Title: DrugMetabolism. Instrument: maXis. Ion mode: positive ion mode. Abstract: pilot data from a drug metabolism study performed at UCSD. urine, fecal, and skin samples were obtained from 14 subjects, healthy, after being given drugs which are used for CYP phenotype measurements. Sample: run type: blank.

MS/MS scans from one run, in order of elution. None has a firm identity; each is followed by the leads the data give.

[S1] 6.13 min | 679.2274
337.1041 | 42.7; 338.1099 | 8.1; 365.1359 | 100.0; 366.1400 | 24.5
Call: Candidate ion formulas, none certain: C32H39O16+ 0.19. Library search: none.

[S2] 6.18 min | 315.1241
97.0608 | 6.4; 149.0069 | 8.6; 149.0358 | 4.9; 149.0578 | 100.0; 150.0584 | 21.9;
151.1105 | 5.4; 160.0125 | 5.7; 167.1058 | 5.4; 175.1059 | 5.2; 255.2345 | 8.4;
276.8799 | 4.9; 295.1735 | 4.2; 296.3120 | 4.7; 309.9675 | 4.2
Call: [M+H]+ of C18H18O5, probably Diethylene glycol dibenzoate, O=C(OCCOCCOC(=O)c1ccccc1)c1ccccc1. This scan alone may not settle the call. (p = 0.90).
Peak assignments: 167.1058 C10H15O2+; 151.1105 C10H15O+; 149.0578 C9H9O2+
Possible structures for C18H18O5 [M+H]+ (probability): Diethylene glycol dibenzoate, O=C(OCCOCCOC(=O)c1ccccc1)c1ccccc1, p=0.90; something else, p=0.10

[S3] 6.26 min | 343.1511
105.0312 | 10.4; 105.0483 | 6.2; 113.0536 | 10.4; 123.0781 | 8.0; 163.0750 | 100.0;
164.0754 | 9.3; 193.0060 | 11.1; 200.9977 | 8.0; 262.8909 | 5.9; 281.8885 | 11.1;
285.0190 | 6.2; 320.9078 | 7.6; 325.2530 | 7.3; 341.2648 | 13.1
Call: [M+H]+ of C20H22O5, probably Di(propylene glycol) dibenzoate, CC(COCC(C)OC(=O)c1ccccc1)OC(=O)c1ccccc1. (p = 0.71).
Peak assignments: 163.0750 C10H11O2+
